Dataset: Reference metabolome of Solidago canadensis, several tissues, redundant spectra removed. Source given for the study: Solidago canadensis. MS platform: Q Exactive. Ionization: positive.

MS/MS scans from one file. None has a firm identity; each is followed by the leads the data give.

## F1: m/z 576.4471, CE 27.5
57.034 11 C3H5O+
57.071 28 C4H9+
67.055 15 C5H7+
71.086 21 C5H11+
81.034 61 C5H5O+
81.071 16 C6H9+
83.086 15 C6H11+
85.102 15 C6H13+
91.055 11 C7H7+
95.050 13 C6H7O+
193.123 19 C12H17O2+
267.159 100 C15H23O4+
313.274 89 C19H37O3+
505.389 85 C31H53O5+ loss of H9NO3
Annotation: Tentative composition C31H62NO8+.

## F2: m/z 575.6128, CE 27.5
55.055 36 C4H7+
57.071 78 C4H9+
67.055 86 C5H7+
69.071 58 C5H9+
71.086 54 C5H11+
81.071 100 C6H9+
83.086 46 C6H11+
85.102 24 C6H13+
95.086 93 C7H11+
109.102 54 C8H13+
111.117 27 C8H15+
123.117 34 C9H15+
482.392 56
540.432 24
Annotation: Tentative composition C40H79O+.

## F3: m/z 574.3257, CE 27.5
55.055 6 C4H7+
57.071 37 C4H9+
67.055 14 C5H7+
69.071 8 C5H9+
71.086 30 C5H11+
81.071 17 C6H9+
83.086 11 C6H11+
85.102 17 C6H13+
95.086 24 C7H11+
97.102 6 C7H13+
109.102 12 C8H13+
239.237 27 C16H31O+
313.274 100 C19H37O3+
331.284 21 C19H39O4+
Annotation: A weak lead: SQMG 16:0, C25H48O11S, [M+NH4]+.

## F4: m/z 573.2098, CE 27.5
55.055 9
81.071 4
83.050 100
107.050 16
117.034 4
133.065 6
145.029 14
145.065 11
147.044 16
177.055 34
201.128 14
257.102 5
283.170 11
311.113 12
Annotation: Fragments with one fitting formula: 107.050 C7H7O+, 83.050 C5H7O+. Candidate ion formulas, none certain: C26H38O12P+ 0.19; C31H34NaO9+ 0.13.

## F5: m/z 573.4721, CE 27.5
55.055 52 C4H7+
67.055 66 C5H7+
69.071 73 C5H9+
81.071 81 C6H9+
83.086 61 C6H11+
93.070 45 C7H9+
95.086 85 C7H11+
97.102 56 C7H13+
109.102 42 C8H13+
121.101 46 C9H13+
217.195 58 C16H25+
235.206 100 C16H27O+
253.216 99 C16H29O2+
285.242 79 C17H33O3+
Annotation: Ion C33H65O7+, likely [M+H]+ of C33H64O7; structure open.

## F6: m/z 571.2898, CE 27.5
81.071 15 C6H9+
95.086 16 C7H11+
105.070 22 C8H9+
107.086 12 C8H11+
109.101 13 C8H13+
119.086 19 C9H11+
133.101 13 C10H13+
147.117 21 C11H15+
161.132 28 C12H17+
201.091 19 C13H13O2+
203.180 61 C15H23+
204.187 30 C15H24+•
351.232 70 C24H31O2+
379.227 100 C25H31O3+
Annotation: Tentative composition C32H43O9+.

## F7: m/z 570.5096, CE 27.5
55.055 8 C4H7+
60.045 61 C2H6NO+
67.055 14 C5H7+
69.071 11 C5H9+
81.071 14 C6H9+
83.086 7 C6H11+
93.070 7 C7H9+
95.086 9 C7H11+
262.253 27 C18H32N+
280.264 29 C18H34NO+
298.275 13 C18H36NO2+
534.488 21 C34H64NO3+ loss of 2 H2O
552.499 100 C34H66NO4+ loss of H2O
570.511 11 C34H68NO5+ (precursor)
Annotation: Ion C34H68NO5+, likely [M+H]+ of C34H67NO5; structure open.

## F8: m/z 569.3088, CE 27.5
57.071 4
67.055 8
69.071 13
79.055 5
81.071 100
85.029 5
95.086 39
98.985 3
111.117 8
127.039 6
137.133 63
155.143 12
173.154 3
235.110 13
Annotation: Candidate ion formulas, none certain: C26H50O11P+ 0.69; C31H46NaO8+ 0.16. The first would be C26H49O11P as [M+H]+. If C26H50O11P+: fragments: 235.110 C10H20O4P+, 155.143 C10H19O+, 137.133 C10H17+, 127.039 C6H7O3+, 111.117 C8H15+, 95.086 C7H11+, 85.029 C4H5O2+, 81.071 C6H9+, 79.055 C6H7+, 69.071 C5H9+, 67.055 C5H7+.

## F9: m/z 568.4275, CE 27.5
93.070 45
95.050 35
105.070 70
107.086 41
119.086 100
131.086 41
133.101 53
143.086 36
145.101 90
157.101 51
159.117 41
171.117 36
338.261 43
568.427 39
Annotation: Fragments with one fitting formula: 171.117 C13H15+, 159.117 C12H15+, 157.101 C12H13+, 145.101 C11H13+, 143.086 C11H11+, 133.101 C10H13+, 131.086 C10H11+, 119.086 C9H11+, 107.086 C8H11+, 105.070 C8H9+, 95.050 C6H7O+, 93.070 C7H9+. Candidate ion formulas, none certain: C36H59NO2P+ 0.13.

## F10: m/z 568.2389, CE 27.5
81.034 3
89.039 3
117.034 5 C8H5O+
135.044 11 C8H7O2+
145.029 10 C9H5O2+
163.039 100 C9H7O3+
181.050 4
307.081 2
325.092 9 C15H17O8+
Annotation: Ion C27H38NO12+, likely [M+NH4]+ of C27H34O12; structure open.
Possible structures for C27H34O12 [M+NH4]+ (probability): O=C(O)CC1CCC(=O)C1CC=CCCOC1OC(COC(=O)C=Cc2ccc(O)c(O)c2)C(O)C(O)C1O: 0.20 | something else: 0.80

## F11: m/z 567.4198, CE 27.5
81.071 46 C6H9+
93.070 56 C7H9+
95.086 50 C7H11+
105.070 77 C8H9+
107.086 48 C8H11+
109.102 45 C8H13+
119.086 100 C9H11+
121.102 56 C9H13+
131.086 39 C10H11+
133.101 58 C10H13+
145.101 67 C11H13+
157.101 38 C12H13+
159.117 49 C12H15+
567.420 41 C40H55O2+ (precursor)
Annotation: Ion C40H55O2+, likely [M+H]+ of C40H54O2; structure open. Class: Prenol lipids.
Possible structures for C40H54O2 [M+H]+ (probability): Diatoxanthin, CC(C#CC1=C(C)CC(O)CC1(C)C)=CC=CC(C)=CC=CC=C(C)C=CC=C(C)C=CC1=C(C)CC(O)CC1(C)C: 0.11 | something else: 0.89

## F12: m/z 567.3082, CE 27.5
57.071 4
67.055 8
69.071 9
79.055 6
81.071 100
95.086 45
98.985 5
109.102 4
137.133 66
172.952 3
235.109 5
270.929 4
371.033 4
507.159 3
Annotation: Fragments with one fitting formula: 137.133 C10H17+, 95.086 C7H11+, 81.071 C6H9+, 79.055 C6H7+. Candidate ion formulas, none certain: C35H44NaO5+ 0.11.

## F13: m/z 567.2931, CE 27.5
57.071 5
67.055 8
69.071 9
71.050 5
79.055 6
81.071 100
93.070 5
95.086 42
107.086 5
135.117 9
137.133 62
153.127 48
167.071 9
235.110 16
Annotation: Fragments with one fitting formula: 153.127 C10H17O+, 137.133 C10H17+, 135.117 C10H15+, 95.086 C7H11+, 93.070 C7H9+, 81.071 C6H9+, 79.055 C6H7+, 69.071 C5H9+. Candidate ion formulas, none certain: C26H48O11P+ 0.42; C31H44NaO8+ 0.27.

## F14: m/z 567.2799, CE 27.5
55.055 17 C4H7+
67.055 16 C5H7+
93.071 21 C7H9+
95.086 71 C7H11+
97.029 17 C5H5O2+
105.070 23 C8H9+
107.086 32 C8H11+
109.101 21 C8H13+
111.044 27 C6H7O2+
119.086 23 C9H11+
121.101 29 C9H13+
133.102 19 C10H13+
135.117 16 C10H15+
301.216 100 C20H29O2+
Annotation: [M+H]+ of C29H42O11; a weak lead is C=C1CCC2C(C)(COC3OC(COC(=O)CC(=O)O)C(O)C(O)C3O)CCCC2(C)C1CCC1=CCOC1=O or something close to it. Class: Prenol lipids.
Possible structures for C29H42O11 [M+H]+ (probability): C=C1CCC2C(C)(COC3OC(COC(=O)CC(=O)O)C(O)C(O)C3O)CCCC2(C)C1CCC1=CCOC1=O: 0.35 | something else: 0.65

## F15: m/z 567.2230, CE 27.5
105.070 12 C8H9+
107.049 12 C7H7O+
137.059 11 C8H9O2+
147.044 14 C9H7O2+
153.055 26 C8H9O3+
161.060 13 C10H9O2+
167.070 100 C9H11O3+
175.075 21 C11H11O2+
187.075 20 C12H11O2+
309.112 10 C19H17O4+
339.122 31 C20H19O5+
341.138 20 C20H21O5+
351.122 19
353.137 10
Annotation: Tentative composition C31H35O10+.

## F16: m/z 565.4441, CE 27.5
57.071 1 C4H9+
67.055 1 C5H7+
71.086 1 C5H11+
81.070 1 C6H9+
105.071 1 C8H9+
107.086 1 C8H11+
109.102 1 C8H13+
135.117 1 C10H15+
225.278 1
282.280 1
337.234 2
467.380 1
565.444 100 C32H62NaO6+ (precursor)
Annotation: Tentative composition C32H62NaO6+.
Possible structures for C32H62O6 [M+Na]+ (probability): ditetradecyl (2R,3R)-2,3-dihydroxybutanedioate, CCCCCCCCCCCCCCOC(=O)C(O)C(O)C(=O)OCCCCCCCCCCCCCC: 0.11 | something else: 0.89

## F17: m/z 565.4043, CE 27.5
93.070 42 C7H9+
105.070 65 C8H9+
107.086 46 C8H11+
109.102 55 C8H13+
119.086 100 C9H11+
121.102 74 C9H13+
133.101 49 C10H13+
135.117 38 C10H15+
145.101 58 C11H13+
157.102 54 C12H13+
175.148 45 C13H19+
273.186 42 C18H25O2+
299.201 54 C20H27O2+
565.405 74 C40H53O2+ (precursor)
Annotation: [M+H]+ of C40H52O2; a weak lead is CC(C#CC1=C(C)CC(O)CC1(C)C)=CC=CC(C)=CC=CC=C(C)C=CC=C(C)C#CC1C(C)=CC(O)CC1(C)C or something close to it. Class: Prenol lipids.
Possible structures (probability): violaxanthin, CC(C=CC=C(C)C=CC12OC1(C)CC(O)CC2(C)C)=CC=CC=C(C)C=CC=C(C)C=CC12OC1(C)CC(O)CC2(C)C as [M+H-2H2O]+: 0.05 | CC(C#CC1=C(C)CC(O)CC1(C)C)=CC=CC(C)=CC=CC=C(C)C=CC=C(C)C#CC1C(C)=CC(O)CC1(C)C as [M+H]+: 0.05 | something else: 0.90

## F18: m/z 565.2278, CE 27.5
91.055 19 C7H7+
109.029 28 C6H5O2+
119.086 39 C9H11+
123.044 16 C7H7O2+
127.039 50 C6H7O3+
133.101 27 C10H13+
147.081 16 C10H11O+
161.097 16 C11H13O+
165.091 17 C10H13O2+
179.070 15 C10H11O3+
189.091 17 C12H13O2+
197.081 100 C10H13O4+
207.102 20 C12H15O3+
225.112 53 C12H17O4+
Annotation: Ion C28H37O12+, likely [M+H]+ of C28H36O12; structure open.

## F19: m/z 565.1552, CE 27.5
57.034 2
85.029 2
287.055 100 C15H11O6+
288.058 2
433.113 8 C21H21O10+
Annotation: [M+H]+ of C26H28O14; a weak lead is Kaempferol 3-xylosyl-(1->2)-rhamnoside, CC1OC(Oc2c(-c3ccc(O)cc3)oc3cc(O)cc(O)c3c2=O)C(OC2OCC(O)C(O)C2O)C(O)C1O or something close to it. Class: Flavonoids.

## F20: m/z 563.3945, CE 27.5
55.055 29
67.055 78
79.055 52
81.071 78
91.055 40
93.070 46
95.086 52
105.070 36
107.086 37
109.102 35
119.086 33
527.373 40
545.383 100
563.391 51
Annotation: Mass differences fit 2 H2O to 527.373. Fragments with one fitting formula: 119.086 C9H11+, 109.102 C8H13+, 107.086 C8H11+, 105.070 C8H9+, 95.086 C7H11+, 93.070 C7H9+, 91.055 C7H7+, 81.071 C6H9+, 79.055 C6H7+.

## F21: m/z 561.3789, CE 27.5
55.055 32 C4H7+
67.055 51 C5H7+
79.055 33 C6H7+
81.071 47 C6H9+
91.055 30 C7H7+
93.070 35 C7H9+
95.086 33 C7H11+
97.102 22 C7H13+
105.070 25 C8H9+
107.086 31 C8H11+
119.086 23 C9H11+
227.128 33 C12H19O4+
543.368 100 C33H51O6+ loss of H2O
561.379 63 C33H53O7+ (precursor)
Annotation: Ion C33H53O7+, likely [M+H]+ of C33H52O7; structure open.

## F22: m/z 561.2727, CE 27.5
67.055 70 C5H7+
69.034 40 C4H5O+
73.029 40 C3H5O2+
79.055 42 C6H7+
81.071 76 C6H9+
85.029 31 C4H5O2+
93.070 57 C7H9+
95.086 60 C7H11+
109.029 55 C6H5O2+
109.102 36 C8H13+
111.044 51 C6H7O2+
261.221 37 C18H29O+
335.258 38 C21H35O3+
561.273 100 C27H45O10S+ (precursor)
Annotation: Tentative composition C27H45O10S+.

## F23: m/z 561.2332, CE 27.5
97.029 25 C5H5O2+
107.086 9 C8H11+
119.086 19 C9H11+
125.096 100 C8H13O+
133.101 14 C10H13+
147.080 9 C10H11O+
161.096 9 C11H13O+
165.091 12 C10H13O2+
179.107 8 C11H15O2+
189.091 8 C12H13O2+
207.102 14 C12H15O3+
225.112 33 C12H17O4+
331.190 11 C20H27O4+
349.201 23 C20H29O5+
Annotation: Tentative composition C29H37O11+.

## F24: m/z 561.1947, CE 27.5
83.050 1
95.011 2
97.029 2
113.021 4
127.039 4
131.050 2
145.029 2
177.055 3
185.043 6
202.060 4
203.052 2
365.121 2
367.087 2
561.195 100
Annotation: Fragments with one fitting formula: 127.039 C6H7O3+, 97.029 C5H5O2+, 83.050 C5H7O+.

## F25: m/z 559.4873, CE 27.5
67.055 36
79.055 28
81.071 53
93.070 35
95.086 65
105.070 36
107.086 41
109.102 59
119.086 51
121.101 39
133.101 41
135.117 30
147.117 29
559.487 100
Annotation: Candidate ion formulas, none certain: C40H63O+ 0.89. The first would be C40H62O as [M+H]+. If C40H63O+: fragments: 147.117 C11H15+, 135.117 C10H15+, 133.101 C10H13+, 121.101 C9H13+, 119.086 C9H11+, 109.102 C8H13+, 107.086 C8H11+, 105.070 C8H9+, 95.086 C7H11+, 93.070 C7H9+, 81.071 C6H9+, 79.055 C6H7+, 67.055 C5H7+.

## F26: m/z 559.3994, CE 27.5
55.055 30 C4H7+
67.055 97 C5H7+
79.055 90 C6H7+
81.071 83 C6H9+
91.055 79 C7H7+
93.070 100 C7H9+
95.086 60 C7H11+
105.070 60 C8H9+
107.086 33 C8H11+
119.086 32 C9H11+
147.117 39 C11H15+
281.175 49 C16H25O4+
335.258 48 C21H35O3+
541.389 69 C34H53O5+ loss of H2O
Annotation: Tentative composition C34H55O6+.

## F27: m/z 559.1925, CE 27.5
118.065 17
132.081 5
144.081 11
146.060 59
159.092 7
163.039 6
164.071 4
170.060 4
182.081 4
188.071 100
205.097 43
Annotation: Fragments with one fitting formula: 159.092 C10H11N2+, 144.081 C10H10N+, 132.081 C9H10N+, 118.065 C8H8N+. Candidate ion formulas, none certain: C27H31N2O11+ 0.36.

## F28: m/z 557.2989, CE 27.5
55.055 9 C4H7+
57.071 52 C4H9+
67.055 16 C5H7+
69.071 10 C5H9+
71.086 38 C5H11+
81.070 21 C6H9+
83.086 13 C6H11+
85.102 22 C6H13+
95.086 32 C7H11+
97.102 6 C7H13+
109.101 15 C8H13+
239.237 38 C16H31O+
257.247 6 C16H33O2+
313.273 100 C19H37O3+
Annotation: Probably SQMG 16:0, C25H48O11S, as [M+H]+.

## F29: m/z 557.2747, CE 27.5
81.071 25 C6H9+
95.086 26 C7H11+
105.070 48 C8H9+
107.086 22 C8H11+
119.086 25 C9H11+
133.101 23 C10H13+
147.117 24 C11H15+
187.076 21 C12H11O2+
189.164 30 C14H21+
203.180 34 C15H23+
204.187 28 C15H24+•
323.200 31 C22H27O2+
337.216 58 C23H29O2+
365.211 100 C24H29O3+
Annotation: Tentative composition C31H41O9+.
